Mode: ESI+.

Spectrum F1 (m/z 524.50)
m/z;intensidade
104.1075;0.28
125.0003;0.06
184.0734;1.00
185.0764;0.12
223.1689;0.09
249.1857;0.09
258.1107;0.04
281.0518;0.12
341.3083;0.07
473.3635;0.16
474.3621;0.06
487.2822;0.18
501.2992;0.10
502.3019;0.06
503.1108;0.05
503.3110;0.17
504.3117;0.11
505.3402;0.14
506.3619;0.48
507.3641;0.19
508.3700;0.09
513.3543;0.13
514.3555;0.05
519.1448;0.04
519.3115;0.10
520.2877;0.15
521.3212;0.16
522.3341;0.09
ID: Reads as siloxane background ion. A better scan would help confirm this. Retention time: 19.4 min.

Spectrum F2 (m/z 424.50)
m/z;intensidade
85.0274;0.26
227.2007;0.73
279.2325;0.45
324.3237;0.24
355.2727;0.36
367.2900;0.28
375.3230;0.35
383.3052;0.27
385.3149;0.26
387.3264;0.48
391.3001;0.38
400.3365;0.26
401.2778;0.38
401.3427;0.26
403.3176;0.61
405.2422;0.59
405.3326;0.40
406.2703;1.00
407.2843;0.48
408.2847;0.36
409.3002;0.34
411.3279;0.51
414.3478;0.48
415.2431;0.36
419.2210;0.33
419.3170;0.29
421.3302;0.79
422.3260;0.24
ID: Reads as siloxane background ion. A better scan would help confirm this. Retention time: 19.4 min.

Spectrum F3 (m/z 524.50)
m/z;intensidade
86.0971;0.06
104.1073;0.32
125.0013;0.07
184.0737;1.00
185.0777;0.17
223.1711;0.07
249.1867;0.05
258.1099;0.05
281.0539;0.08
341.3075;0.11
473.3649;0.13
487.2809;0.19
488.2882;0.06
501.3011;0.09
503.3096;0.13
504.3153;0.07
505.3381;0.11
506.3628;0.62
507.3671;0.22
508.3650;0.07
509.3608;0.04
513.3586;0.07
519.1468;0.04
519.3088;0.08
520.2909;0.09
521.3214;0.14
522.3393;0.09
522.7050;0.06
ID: Reads as siloxane background ion. A better scan would help confirm this. Retention time: 19.4 min.

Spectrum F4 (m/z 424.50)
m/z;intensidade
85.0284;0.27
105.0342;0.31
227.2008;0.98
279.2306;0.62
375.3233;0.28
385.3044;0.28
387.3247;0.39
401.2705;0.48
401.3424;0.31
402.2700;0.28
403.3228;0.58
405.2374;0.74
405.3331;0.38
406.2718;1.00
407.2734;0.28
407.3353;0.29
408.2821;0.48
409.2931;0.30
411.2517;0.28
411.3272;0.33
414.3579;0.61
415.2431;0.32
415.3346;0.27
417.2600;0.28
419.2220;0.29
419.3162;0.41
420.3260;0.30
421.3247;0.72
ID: Reads as siloxane background ion. A better scan would help confirm this. Retention time: 19.4 min.

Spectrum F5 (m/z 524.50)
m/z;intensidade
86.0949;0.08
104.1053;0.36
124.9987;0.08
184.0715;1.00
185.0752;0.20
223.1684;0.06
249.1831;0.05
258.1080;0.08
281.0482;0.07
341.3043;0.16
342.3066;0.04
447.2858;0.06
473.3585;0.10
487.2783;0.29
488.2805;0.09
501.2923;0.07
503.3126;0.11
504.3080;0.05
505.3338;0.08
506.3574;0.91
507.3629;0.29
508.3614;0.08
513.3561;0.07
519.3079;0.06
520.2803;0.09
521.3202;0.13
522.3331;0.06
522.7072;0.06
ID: Reads as siloxane background ion. A better scan would help confirm this. Retention time: 19.4 min.

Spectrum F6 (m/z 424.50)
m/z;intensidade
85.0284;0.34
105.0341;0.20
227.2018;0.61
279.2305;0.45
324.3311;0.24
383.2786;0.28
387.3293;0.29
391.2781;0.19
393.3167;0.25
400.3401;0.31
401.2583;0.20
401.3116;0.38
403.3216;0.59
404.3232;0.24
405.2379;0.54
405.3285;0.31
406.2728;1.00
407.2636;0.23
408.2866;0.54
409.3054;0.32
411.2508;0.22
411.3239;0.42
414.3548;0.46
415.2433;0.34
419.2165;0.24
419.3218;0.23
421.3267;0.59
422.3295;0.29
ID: Reads as siloxane background ion. A better scan would help confirm this. Retention time: 19.4 min.

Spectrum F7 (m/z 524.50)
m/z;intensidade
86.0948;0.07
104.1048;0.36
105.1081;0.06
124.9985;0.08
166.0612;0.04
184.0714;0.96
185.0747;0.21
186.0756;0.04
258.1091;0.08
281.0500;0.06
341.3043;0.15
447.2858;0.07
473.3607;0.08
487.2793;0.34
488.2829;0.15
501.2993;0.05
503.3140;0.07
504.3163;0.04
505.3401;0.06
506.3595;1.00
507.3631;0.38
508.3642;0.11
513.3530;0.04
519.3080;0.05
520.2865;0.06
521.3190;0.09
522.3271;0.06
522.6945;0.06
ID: Reads as siloxane background ion. A better scan would help confirm this. Retention time: 19.4 min.

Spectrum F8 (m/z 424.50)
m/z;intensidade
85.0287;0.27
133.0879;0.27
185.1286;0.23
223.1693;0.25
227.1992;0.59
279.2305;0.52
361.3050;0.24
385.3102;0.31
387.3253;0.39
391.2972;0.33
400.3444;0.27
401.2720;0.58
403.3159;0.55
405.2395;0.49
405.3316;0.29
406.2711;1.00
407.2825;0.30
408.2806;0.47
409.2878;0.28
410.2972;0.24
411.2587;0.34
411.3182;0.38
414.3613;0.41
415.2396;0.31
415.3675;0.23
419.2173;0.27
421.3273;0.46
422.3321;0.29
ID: Reads as siloxane background ion. A better scan would help confirm this. Retention time: 19.5 min.

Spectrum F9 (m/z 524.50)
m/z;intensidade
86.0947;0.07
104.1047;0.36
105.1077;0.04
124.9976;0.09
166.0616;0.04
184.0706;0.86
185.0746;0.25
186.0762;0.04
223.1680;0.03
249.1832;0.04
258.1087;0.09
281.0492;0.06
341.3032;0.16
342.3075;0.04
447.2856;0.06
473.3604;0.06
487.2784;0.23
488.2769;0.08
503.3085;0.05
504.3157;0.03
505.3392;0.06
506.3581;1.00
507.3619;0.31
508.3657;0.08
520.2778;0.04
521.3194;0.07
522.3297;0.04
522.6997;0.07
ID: Reads as siloxane background ion. A better scan would help confirm this. Retention time: 19.5 min.

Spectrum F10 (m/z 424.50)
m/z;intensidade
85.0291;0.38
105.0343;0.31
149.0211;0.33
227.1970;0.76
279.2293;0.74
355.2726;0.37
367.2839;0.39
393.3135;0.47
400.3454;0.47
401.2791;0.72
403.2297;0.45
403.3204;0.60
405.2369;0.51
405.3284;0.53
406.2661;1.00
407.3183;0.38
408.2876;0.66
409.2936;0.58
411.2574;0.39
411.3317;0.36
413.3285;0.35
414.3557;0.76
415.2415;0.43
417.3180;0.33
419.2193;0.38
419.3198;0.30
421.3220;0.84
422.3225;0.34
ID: Reads as siloxane background ion. A better scan would help confirm this. Retention time: 19.5 min.

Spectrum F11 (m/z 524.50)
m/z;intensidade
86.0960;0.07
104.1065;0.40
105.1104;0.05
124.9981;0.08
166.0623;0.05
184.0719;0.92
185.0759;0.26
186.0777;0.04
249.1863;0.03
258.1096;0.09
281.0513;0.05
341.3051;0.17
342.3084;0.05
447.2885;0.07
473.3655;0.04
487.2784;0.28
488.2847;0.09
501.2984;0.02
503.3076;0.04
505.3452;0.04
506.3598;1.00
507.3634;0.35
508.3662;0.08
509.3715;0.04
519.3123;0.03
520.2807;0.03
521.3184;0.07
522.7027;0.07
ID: Reads as siloxane background ion. A better scan would help confirm this. Retention time: 19.5 min.

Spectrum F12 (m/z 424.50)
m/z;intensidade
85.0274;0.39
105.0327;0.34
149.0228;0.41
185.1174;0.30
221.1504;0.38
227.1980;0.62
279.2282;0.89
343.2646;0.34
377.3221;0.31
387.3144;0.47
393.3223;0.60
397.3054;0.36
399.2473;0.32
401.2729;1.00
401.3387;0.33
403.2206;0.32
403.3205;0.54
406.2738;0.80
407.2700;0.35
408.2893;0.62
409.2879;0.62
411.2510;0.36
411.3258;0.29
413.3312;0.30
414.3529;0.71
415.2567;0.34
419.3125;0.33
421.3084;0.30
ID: Reads as siloxane background ion. A better scan would help confirm this. Retention time: 19.5 min.

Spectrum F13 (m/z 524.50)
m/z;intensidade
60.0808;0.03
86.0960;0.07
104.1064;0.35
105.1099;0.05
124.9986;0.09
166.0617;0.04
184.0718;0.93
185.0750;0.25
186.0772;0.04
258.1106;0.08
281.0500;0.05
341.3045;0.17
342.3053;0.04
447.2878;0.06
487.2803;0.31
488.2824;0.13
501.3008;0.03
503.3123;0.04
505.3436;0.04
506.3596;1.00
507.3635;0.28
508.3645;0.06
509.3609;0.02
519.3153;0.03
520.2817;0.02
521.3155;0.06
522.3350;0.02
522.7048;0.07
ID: Reads as siloxane background ion. A better scan would help confirm this. Retention time: 19.5 min.

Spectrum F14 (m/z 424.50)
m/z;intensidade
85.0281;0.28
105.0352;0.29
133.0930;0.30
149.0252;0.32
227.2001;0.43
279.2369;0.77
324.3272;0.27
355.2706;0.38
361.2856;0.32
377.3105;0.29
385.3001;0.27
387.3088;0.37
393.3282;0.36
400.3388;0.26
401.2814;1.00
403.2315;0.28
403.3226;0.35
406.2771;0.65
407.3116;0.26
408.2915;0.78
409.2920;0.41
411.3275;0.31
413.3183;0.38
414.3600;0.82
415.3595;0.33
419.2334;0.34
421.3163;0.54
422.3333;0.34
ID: Reads as siloxane background ion. A better scan would help confirm this. Retention time: 19.5 min.

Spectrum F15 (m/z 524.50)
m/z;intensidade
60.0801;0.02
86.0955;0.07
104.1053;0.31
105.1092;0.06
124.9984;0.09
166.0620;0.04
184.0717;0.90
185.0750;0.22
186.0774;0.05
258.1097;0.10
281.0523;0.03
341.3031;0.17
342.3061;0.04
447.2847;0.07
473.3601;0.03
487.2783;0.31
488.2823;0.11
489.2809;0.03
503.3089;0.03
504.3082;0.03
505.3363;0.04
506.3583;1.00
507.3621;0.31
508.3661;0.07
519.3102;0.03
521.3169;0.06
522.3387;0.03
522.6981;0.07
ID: Reads as siloxane background ion. A better scan would help confirm this. Retention time: 19.5 min.

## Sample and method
Species: Homo sapiens
Mass spectrometer: TripleTOF 5600+
Method: SWATH positive mode
Clinical group: NASH with hepatocellular carcinoma
Material: serum
Study: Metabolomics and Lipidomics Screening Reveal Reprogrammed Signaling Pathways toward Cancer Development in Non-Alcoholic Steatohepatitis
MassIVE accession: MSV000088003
